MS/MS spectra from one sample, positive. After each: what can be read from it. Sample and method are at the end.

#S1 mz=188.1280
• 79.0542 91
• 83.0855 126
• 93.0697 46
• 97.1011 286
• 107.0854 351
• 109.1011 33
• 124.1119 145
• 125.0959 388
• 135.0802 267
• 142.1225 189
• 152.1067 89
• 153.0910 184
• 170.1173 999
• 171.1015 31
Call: Tentatively 9-amino-9-oxononanoic acid, NC(=O)CCCCCCCC(=O)O (C9H17NO3, [M+H]+). Class: Fatty Acyls. Confidence 0.53. Eluted at 2.1 min.
Peak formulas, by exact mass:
- 170.1173 C9H16NO2+ (loss of H2O)
- 153.0910 C9H13O2+ (loss of H2O + NH3)
- 152.1067 C9H14NO+ (loss of 2 H2O)
- 142.1225 C8H16NO+ (loss of CH2O2)
- 135.0802 C9H11O+ (loss of 2 H2O + NH3)
- 125.0959 C8H13O+ (loss of CH5NO2)
- 124.1119 C8H14N+ (loss of CH2O2 + H2O)
- 107.0854 C8H11+ (loss of CH7NO3)
- 97.1011 C7H13+ (loss of C2H5NO3)
- 93.0697 C7H9+ (loss of C2H9NO3)
- 83.0855 C6H11+
- 79.0542 C6H7+
Ranked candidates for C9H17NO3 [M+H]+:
- 9-amino-9-oxononanoic acid, NC(=O)CCCCCCCC(=O)O: 53%
- 8-amino-7-oxononanoic acid, CC(N)C(=O)CCCCCC(=O)O: 7%
- 8-amino-2-methyl-8-oxooctanoic acid, CC(CCCCCC(N)=O)C(=O)O: 5%
- other: 35%

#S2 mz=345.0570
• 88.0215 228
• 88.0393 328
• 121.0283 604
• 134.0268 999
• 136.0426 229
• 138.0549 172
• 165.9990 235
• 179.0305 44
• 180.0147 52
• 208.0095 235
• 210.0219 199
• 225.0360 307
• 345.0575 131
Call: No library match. Candidate ion formulas, none certain: C13H17N2O5S2+, score 0.69. Top candidate: [M+H]+ of C13H16N2O5S2. Assuming C13H17N2O5S2+: fragments: 225.0360 C6H13N2O3S2+, 210.0219 C9H8NO3S+, 208.0095 C6H10NO3S2+, 180.0147 C5H10NO2S2+, 179.0305 C5H11N2OS2+, 165.9990 C4H8NO2S2+, 138.0549 C7H8NO2+, 136.0426 C4H10NO2S+, 134.0268 C4H8NO2S+, 121.0283 C7H5O2+, 88.0393 C3H6NO2+, 88.0215 C3H6NS+. Eluted at 2.1 min.

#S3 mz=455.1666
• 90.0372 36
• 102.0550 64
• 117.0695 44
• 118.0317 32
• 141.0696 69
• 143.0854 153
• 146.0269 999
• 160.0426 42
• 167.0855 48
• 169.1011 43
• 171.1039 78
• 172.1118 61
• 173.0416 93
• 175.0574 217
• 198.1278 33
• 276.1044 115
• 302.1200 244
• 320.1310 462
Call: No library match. Candidate ion formulas, none certain: C21H31N2O5S2+, score 0.34. Fragments with one fitting formula: 172.1118 C12H14N+, 143.0854 C11H11+, 141.0696 C11H9+, 102.0550 C4H8NO2+. Eluted at 2.4 min.

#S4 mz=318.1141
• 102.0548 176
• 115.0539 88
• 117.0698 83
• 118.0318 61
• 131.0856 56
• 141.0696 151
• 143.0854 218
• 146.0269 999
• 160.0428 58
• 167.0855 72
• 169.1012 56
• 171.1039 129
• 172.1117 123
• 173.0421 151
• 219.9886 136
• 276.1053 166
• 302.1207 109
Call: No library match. Candidate ion formulas, none certain: C17H20NO3S+, score 0.28. Fragments with one fitting formula: 172.1117 C12H14N+, 169.1012 C13H13+, 143.0854 C11H11+, 141.0696 C11H9+, 131.0856 C10H11+, 117.0698 C9H9+, 115.0539 C9H7+, 102.0548 C4H8NO2+. Eluted at 2.4 min.

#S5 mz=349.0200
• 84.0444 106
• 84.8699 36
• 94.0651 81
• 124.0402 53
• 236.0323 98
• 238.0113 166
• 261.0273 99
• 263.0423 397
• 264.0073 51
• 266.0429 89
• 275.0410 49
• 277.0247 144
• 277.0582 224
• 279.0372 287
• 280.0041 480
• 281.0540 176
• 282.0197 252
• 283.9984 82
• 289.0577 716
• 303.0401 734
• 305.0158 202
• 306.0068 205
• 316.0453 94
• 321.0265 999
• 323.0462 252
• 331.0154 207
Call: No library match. No formula scored well. Fragments with one fitting formula: 94.0651 C6H8N+, 84.0444 C4H6NO+. Eluted at 2.5 min.

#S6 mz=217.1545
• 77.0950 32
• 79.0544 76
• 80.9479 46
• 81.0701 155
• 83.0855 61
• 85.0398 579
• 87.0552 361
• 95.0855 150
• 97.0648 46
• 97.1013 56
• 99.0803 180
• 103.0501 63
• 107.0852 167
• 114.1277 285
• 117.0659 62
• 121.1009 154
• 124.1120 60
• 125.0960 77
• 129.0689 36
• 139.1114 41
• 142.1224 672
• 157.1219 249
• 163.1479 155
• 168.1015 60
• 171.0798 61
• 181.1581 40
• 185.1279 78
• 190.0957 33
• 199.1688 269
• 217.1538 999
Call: Tentative composition C10H21N2O3+. Confidence 0.79. Eluted at 2.5 min.
Peak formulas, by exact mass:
- 217.1538 C10H21N2O3+ (precursor)
- 185.1279 C9H17N2O2+ (loss of CH4O)
- 168.1015 C9H14NO2+ (loss of CH7NO)
- 157.1219 C9H17O2+ (loss of CH4N2O)
- 142.1224 C8H16NO+ (loss of C2H5NO2)
- 139.1114 C9H15O+ (loss of CH6N2O2)
- 125.0960 C8H13O+ (loss of C2H8N2O2)
- 124.1120 C8H14N+ (loss of C2H7NO3)
- 121.1009 C9H13+ (loss of CH8N2O3)
- 117.0659 C4H9N2O2+
- 114.1277 C7H16N+
- 107.0852 C8H11+
- 103.0501 C3H7N2O2+
- 99.0803 C6H11O+
- 97.1013 C7H13+
- 97.0648 C6H9O+
- 95.0855 C7H11+
- 87.0552 C3H7N2O+
- 85.0398 C3H5N2O+
- 83.0855 C6H11+
- 81.0701 C6H9+
- 79.0544 C6H7+

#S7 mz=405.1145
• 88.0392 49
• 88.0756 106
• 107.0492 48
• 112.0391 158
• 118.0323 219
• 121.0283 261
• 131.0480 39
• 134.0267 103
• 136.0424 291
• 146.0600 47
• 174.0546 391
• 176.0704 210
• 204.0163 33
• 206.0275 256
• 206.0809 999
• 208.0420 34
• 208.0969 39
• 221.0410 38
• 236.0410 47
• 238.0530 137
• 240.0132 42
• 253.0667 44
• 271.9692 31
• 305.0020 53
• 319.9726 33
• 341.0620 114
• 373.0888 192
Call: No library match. Candidate ion formulas, none certain: C16H25N2O6S2+, score 0.31; C19H22ClN4O2S+, score 0.15. Neutral losses: CH4O to 373.0888. Fragments with one fitting formula: 112.0391 C5H6NO2+, 88.0756 C4H10NO+. Eluted at 2.5 min.

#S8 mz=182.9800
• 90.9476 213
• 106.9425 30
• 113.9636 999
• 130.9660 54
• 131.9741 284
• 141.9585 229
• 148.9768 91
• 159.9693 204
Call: Likely inorganic or metal-containing ion. Confidence 0.80. Eluted at 2.5 min.

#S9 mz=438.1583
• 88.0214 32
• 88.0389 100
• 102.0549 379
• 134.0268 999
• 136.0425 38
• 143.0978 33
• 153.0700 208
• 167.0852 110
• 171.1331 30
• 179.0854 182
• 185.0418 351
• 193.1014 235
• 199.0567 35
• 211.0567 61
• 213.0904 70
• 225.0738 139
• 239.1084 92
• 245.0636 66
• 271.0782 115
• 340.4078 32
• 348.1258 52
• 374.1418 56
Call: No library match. Candidate ion formulas, none certain: C21H28NO7S+, score 0.40. Fragments with one fitting formula: 102.0549 C4H8NO2+, 88.0389 C3H6NO2+. Eluted at 2.6 min.

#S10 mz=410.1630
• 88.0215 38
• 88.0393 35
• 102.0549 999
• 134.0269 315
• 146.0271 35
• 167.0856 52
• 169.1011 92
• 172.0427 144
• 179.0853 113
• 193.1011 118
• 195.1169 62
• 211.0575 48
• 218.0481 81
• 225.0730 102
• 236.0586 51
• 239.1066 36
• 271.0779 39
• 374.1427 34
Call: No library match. Candidate ion formulas, none certain: C20H28NO6S+, score 0.79. Assuming C20H28NO6S+: fragment formulas: 236.0586 C8H14NO5S+, 225.0730 C15H13S+, 218.0481 C8H12NO4S+, 211.0575 C14H11S+, 195.1169 C15H15+, 193.1011 C15H13+, 179.0853 C14H11+, 172.0427 C7H10NO2S+, 169.1011 C13H13+, 167.0856 C13H11+, 134.0269 C4H8NO2S+, 102.0549 C4H8NO2+. Eluted at 2.7 min.

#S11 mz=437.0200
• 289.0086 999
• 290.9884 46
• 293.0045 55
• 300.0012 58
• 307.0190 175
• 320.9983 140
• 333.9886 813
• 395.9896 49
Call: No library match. Candidate ion formulas, none certain: C19H14KN2O6S+, score 0.10. Eluted at 2.7 min.

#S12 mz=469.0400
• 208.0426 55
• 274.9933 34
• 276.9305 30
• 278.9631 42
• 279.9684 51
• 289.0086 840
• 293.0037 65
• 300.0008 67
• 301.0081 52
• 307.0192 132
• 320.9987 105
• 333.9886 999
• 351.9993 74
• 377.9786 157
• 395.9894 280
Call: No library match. Candidate ion formulas, none certain: C14H19N2O12P2+, score 0.57. Top candidate: [M+H]+ of C14H18N2O12P2. Assuming C14H19N2O12P2+: fragment formulas: 395.9894 C11H12NO11P2+, 377.9786 C11H10NO10P2+, 351.9993 C10H12NO9P2+, 333.9886 C10H10NO8P2+, 307.0192 C12H7N2O8+. Eluted at 2.8 min.

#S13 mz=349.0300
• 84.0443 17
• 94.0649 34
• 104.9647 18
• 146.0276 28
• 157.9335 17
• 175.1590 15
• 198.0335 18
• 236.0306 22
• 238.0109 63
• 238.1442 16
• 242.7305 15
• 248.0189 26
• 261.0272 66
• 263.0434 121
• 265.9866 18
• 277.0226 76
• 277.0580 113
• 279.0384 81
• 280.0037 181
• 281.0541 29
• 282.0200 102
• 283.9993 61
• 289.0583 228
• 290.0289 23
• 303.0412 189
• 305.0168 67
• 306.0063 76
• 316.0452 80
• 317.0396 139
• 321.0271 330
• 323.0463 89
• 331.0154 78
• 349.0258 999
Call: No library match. No formula scored well. Fragments with one fitting formula: 94.0649 C6H8N+, 84.0443 C4H6NO+. Eluted at 2.8 min.

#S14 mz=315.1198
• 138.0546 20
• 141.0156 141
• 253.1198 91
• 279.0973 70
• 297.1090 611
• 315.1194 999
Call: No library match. Candidate ion formulas, none certain: C16H20NaO5+, score 0.42. Neutral losses: H2O to 297.1090. Eluted at 2.8 min.

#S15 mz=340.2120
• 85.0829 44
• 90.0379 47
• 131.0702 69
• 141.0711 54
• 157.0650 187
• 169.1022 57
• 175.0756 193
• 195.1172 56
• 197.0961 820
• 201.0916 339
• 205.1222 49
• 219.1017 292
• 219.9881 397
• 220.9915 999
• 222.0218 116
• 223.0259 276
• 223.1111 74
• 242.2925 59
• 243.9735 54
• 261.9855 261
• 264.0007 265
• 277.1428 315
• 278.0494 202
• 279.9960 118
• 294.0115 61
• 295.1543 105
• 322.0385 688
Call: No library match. No formula scored well. Neutral losses: C2H7N to 295.1543. Fragments with one fitting formula: 131.0702 C6H11O3+. Eluted at 2.9 min.

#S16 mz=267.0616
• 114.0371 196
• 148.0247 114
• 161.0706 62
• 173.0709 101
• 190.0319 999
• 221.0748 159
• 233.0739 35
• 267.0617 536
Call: Likely formula C12H14N2OS2 ([M+H]+, ion C12H15N2OS2+). Confidence 0.76. Eluted at 2.9 min.
Peak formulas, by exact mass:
- 267.0617 C12H15N2OS2+ (precursor)
- 221.0748 C11H13N2OS+ (loss of CH2S)
- 190.0319 C10H8NOS+ (loss of C2H7NS)
- 173.0709 C10H9N2O+ (loss of C2H6S2)
- 161.0706 C9H9N2O+
- 148.0247 C5H10NS2+
- 114.0371 C5H8NS+
Ranked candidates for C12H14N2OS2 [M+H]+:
- Oc1ccccc1C1=NC(C2NCCS2)CS1 (in silico): 15%
- other: 85%

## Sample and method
Source: Pseudomonas
Mass spectrometer: Q Exactive
Sample: fraction: 4
Data set: Fractions Pseudomonas
